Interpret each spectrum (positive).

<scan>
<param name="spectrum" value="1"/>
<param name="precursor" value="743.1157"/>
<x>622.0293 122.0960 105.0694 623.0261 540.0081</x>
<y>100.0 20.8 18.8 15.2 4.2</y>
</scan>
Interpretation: Small ions: 122.0960 C8H12N+, 105.0694 C8H9+. Formula: undetermined. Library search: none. Retention 50 s.

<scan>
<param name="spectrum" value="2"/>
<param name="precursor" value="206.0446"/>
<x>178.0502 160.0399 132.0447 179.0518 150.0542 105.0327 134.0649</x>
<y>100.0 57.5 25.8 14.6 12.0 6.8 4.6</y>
<label>"C9H8NO3+ (loss of CO)" "C9H6NO2+ (loss of CH2O2)" "C8H6NO+ (loss of C2H2O3)" "" "C8H8NO2+ (loss of C2O2)" "C7H5O+ (loss of C3H3NO3)" ""</label>
</scan>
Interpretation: Tentatively xanthurenic acid, O=C(O)c1cc(O)c2cccc(O)c2n1 (C10H7NO4, [M+H]+). Retention 56 s.
Ranked candidates for C10H7NO4 [M+H]+: xanthurenic acid, O=C(O)c1cc(O)c2cccc(O)c2n1, p=0.66; 6-hydroxykynurenic acid, O=C(O)c1cc(=O)c2cc(O)ccc2[nH]1, p=0.04; none of these, p=0.30

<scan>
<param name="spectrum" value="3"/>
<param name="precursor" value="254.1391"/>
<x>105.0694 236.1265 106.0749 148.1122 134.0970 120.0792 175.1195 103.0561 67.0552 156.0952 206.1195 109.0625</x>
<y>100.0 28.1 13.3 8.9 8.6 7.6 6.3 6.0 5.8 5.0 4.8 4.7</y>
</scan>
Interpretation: Ranked ion formulas (unconfirmed): C13H20NO4+ 0.92. If right, neutral C13H19NO4, [M+H]+. If C13H20NO4+: main product ions: 148.1122 C10H14N+, 134.0970 C9H12N+, 105.0694 C8H9+. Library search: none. Retention 57 s.

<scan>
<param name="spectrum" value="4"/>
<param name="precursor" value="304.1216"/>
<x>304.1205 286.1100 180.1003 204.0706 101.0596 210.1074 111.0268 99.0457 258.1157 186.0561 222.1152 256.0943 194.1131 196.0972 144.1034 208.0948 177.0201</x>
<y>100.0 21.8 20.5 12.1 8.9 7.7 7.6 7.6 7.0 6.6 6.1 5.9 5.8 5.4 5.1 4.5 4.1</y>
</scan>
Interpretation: Neutral losses: H2O to 286.1100, CH2O2 to 258.1157. Small ions: 101.0596 C5H9O2+. Formula: undetermined. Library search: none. Retention 76 s.

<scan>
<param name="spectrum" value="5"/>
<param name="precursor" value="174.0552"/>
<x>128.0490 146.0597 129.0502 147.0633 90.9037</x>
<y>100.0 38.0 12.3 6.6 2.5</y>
<label>"C9H6N+ (loss of CH2O2)" "C9H8NO+ (loss of CO)" "" "" ""</label>
</scan>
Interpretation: Tentatively 2-quinolinecarboxylic acid, O=C(O)c1ccc2ccccc2n1 (C10H7NO2, [M+H]+). Retention 84 s.
Ranked candidates for C10H7NO2 [M+H]+: 2-quinolinecarboxylic acid, O=C(O)c1ccc2ccccc2n1, p=0.64; none of these, p=0.36

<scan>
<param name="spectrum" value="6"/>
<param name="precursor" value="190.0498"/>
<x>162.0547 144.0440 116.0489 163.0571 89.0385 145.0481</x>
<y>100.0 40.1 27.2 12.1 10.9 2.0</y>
<label>"C9H8NO2+ (loss of CO)" "C9H6NO+ (loss of CH2O2)" "C8H6N+ (loss of C2H2O3)" "" "C7H5+ (loss of C3H3NO3)" ""</label>
</scan>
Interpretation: Tentatively Kynurenic acid, O=C(O)c1cc(=O)c2ccccc2[nH]1 or a related isomer (C10H7NO3, [M+H]+). Retention 96 s.
Ranked candidates for C10H7NO3 [M+H]+: Kynurenic acid, O=C(O)c1cc(=O)c2ccccc2[nH]1, p=0.46; 8-hydroxy-2-quinolinecarboxylic acid, O=C(O)c1ccc2cccc(O)c2n1, p=0.05; none of these, p=0.49

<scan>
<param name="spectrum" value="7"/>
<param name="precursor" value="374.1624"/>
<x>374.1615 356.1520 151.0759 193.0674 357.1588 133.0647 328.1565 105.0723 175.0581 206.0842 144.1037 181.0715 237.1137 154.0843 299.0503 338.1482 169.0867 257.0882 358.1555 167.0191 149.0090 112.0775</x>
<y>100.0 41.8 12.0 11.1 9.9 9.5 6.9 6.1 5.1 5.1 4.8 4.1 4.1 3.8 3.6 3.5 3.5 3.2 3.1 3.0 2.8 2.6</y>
<label>"precursor" "C17H26NO5S+ (loss of H2O)" "C9H11O2+" "C11H13OS+ (loss of C6H15NO5)" "C17H27NO5S+•" "C9H9O+" "C16H26NO4S+ (loss of CH2O2)" "C5H13S+" "C11H11S+ (loss of C6H17NO6)" "C8H16NO3S+ (loss of C9H12O3)" "" "C6H13O6+ (loss of C11H15NS)" "" "" "" "" "C9H13O3+" "" "" "" "" ""</label>
</scan>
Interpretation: Likely formula C17H27NO6S ([M+H]+, ion C17H28NO6S+). Retention 142 s.

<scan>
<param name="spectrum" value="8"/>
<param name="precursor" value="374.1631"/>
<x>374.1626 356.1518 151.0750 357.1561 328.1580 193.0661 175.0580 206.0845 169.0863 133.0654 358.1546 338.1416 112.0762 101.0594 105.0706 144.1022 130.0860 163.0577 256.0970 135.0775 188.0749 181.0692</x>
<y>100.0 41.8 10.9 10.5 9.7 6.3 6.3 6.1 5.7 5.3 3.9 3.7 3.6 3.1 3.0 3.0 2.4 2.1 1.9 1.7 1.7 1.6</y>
<label>"precursor" "C17H26NO5S+ (loss of H2O)" "C9H11O2+" "" "C16H26NO4S+ (loss of CH2O2)" "" "C11H11S+ (loss of C6H17NO6)" "C8H16NO3S+ (loss of C9H12O3)" "C9H13O3+" "C9H9O+" "" "C17H24NO4S+ (loss of 2 H2O)" "C6H10NO+" "C5H9O2+" "C8H9+" "C7H14NO2+" "C6H12NO2+" "C10H11S+" "C15H14NO3+ (loss of C2H14O3S)" "" "" ""</label>
</scan>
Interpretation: Likely formula C17H27NO6S ([M+H]+, ion C17H28NO6S+). Retention 143 s.

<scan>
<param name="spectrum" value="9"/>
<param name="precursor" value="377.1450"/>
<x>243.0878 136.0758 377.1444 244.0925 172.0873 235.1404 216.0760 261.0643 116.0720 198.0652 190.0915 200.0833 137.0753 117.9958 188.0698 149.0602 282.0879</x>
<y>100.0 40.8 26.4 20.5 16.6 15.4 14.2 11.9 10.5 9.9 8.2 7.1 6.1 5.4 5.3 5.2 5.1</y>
<label>"C12H11N4O2+ (*n1c2nc(=O)[nH]c(=O)c-2nc2cc(C)c(C)cc21)" "C8H10NO+" "precursor" "" "C10H10N3+" "" "C11H10N3O2+ (loss of C6H11NO4)" "C13H11NO5+•" "" "C11H8N3O+ (loss of C6H13NO5)" "" "" "" "" "C11H10NO2+ (loss of C6H11N3O4)" "C9H9O2+" "C15H12N3O3+ (loss of C2H9NO3)"</label>
</scan>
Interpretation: [M+H]+ of C17H20N4O6, probably Riboflavin, Cc1cc2nc3c(=O)[nH]c(=O)nc-3n(CC(O)C(O)C(O)CO)c2cc1C. Retention 176 s.
Ranked candidates for C17H20N4O6 [M+H]+: Riboflavin, Cc1cc2nc3c(=O)[nH]c(=O)nc-3n(CC(O)C(O)C(O)CO)c2cc1C, p=0.90; none of these, p=0.10

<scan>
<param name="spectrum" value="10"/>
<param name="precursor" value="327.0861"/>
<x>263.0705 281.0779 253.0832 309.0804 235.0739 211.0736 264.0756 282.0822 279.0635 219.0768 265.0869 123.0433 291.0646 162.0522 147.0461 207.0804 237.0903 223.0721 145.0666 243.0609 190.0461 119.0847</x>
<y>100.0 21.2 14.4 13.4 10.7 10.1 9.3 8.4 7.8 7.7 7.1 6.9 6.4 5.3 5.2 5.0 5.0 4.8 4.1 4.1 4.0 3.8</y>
<label>"C17H11O3+ (loss of CH2O2 + H2O)" "" "" "" "" "" "" "" "" "" "C17H13O3+ (loss of CH2O3)" "" "C18H11O4+ (loss of 2 H2O)" "" "" "C15H11O+ (loss of C3H4O5)" "C16H13O2+ (loss of C2H2O4)" "" "" "" "" ""</label>
</scan>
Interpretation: Likely formula C18H14O6 ([M+H]+, ion C18H15O6+). This scan alone may not settle the call. Retention 179 s.
Ranked candidates for C18H14O6 [M+H]+: Fluostatin B, CC1C(=O)c2cc(O)c3c(c2C(O)C1O)C(=O)c1cccc(O)c1-3, p=0.19; Cc1cc(C2CC(O)C(=O)O2)c2c(=O)c3c(O)cccc3oc2c1, p=0.03; none of these, p=0.78

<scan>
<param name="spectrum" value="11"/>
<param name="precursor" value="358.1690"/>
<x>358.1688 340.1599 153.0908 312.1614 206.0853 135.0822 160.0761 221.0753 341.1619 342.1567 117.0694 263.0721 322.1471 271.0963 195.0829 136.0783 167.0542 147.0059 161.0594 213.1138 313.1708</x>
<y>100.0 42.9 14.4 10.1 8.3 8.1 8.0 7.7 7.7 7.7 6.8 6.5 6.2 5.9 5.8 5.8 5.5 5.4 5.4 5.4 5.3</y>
<label>"precursor" "" "C9H13O2+" "C17H19FN5+ (loss of CH2O2)" "C11H11FN2O+•" "C6H12FO2+" "" "" "" "" "C9H9+" "C15H8FN4+ (loss of C3H13NO2)" "C18H17FN5+ (loss of 2 H2O)" "" "" "" "" "" "C10H9O2+ (loss of C8H12FN5)" "" "C17H20FN5+•"</label>
</scan>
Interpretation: Best ion formula, uncertain: C18H21FN5O2+. This scan alone may not settle the call. Retention 180 s.

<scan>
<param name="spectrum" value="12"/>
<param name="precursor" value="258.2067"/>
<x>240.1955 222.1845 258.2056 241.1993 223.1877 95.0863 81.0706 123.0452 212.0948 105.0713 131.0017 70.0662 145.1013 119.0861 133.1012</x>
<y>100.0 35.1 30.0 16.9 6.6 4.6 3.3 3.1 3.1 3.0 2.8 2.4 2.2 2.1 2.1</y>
<label>"C14H26NO2+ (loss of H2O)" "C14H24NO+ (loss of 2 H2O)" "precursor" "" "" "C7H11+ (loss of C7H17NO3)" "" "" "" "" "" "" "" "" ""</label>
</scan>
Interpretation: Composition C14H28NO3+; not identified further. This scan alone may not settle the call. Retention 183 s.

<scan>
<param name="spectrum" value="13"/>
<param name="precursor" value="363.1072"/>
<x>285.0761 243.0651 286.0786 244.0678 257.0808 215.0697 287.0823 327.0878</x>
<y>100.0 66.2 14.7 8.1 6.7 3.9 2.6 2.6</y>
<label>"C16H13O5+ (loss of C2H6O3)" "C14H11O4+ (loss of C4H8O4)" "" "" "C15H13O4+ (loss of C3H6O4)" "" "" ""</label>
</scan>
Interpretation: Likely formula C18H18O8 ([M+H]+, ion C18H19O8+). Retention 189 s.

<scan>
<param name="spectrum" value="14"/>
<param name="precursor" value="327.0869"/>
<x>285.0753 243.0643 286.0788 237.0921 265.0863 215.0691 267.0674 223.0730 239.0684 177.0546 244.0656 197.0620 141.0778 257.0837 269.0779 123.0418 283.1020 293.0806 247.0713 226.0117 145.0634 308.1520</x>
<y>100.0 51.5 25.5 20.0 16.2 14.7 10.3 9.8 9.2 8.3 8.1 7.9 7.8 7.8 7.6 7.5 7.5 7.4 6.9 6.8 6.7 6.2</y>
<label>"C16H13O5+ (loss of C2H2O)" "C14H11O4+ (loss of C4H4O2)" "" "" "C17H13O3+ (loss of CH2O3)" "" "" "" "" "C10H9O3+ (loss of C8H6O3)" "" "" "" "" "" "" "" "" "" "" "" ""</label>
</scan>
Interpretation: Best ion formula, uncertain: C18H15O6+. This scan alone may not settle the call. Retention 191 s.

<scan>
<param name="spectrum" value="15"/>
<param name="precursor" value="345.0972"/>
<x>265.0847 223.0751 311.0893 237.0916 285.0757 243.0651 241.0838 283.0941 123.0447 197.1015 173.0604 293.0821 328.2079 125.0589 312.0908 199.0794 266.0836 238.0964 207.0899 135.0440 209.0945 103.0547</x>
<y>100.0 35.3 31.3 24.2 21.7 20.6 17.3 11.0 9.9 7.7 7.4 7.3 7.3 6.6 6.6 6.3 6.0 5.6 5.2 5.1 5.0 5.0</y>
<label>"C17H13O3+ (loss of CH4O4)" "C15H11O2+ (loss of C3H6O5)" "" "C16H13O2+ (loss of C2H4O5)" "C16H13O5+ (loss of C2H4O2)" "C14H11O4+ (loss of C4H6O3)" "" "" "" "" "C11H9O2+ (loss of C7H8O5)" "" "" "C7H9O2+" "" "" "" "" "" "C8H7O2+" "" "C8H7+"</label>
</scan>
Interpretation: Best ion formula, uncertain: C18H17O7+. Retention 191 s.

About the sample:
Organism: Ceratotherium simum simum
Mass spectrometer: maXis
Study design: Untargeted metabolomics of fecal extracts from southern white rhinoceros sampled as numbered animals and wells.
Extract: methanol
Material: feces
Method: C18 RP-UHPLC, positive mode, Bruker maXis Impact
Dataset: SD Zoo - TheWilds - Maxis
